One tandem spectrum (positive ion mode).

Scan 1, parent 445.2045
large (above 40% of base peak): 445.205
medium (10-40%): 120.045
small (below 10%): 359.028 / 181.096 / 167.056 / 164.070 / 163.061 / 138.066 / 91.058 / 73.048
Small ions: 163.061 C7H7N4O+, 138.066 C6H8N3O+. No confident formula. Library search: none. CE 27.5.

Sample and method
Species named by the depositors: Schisandra chinensis
Instrument: Q Exactive
Data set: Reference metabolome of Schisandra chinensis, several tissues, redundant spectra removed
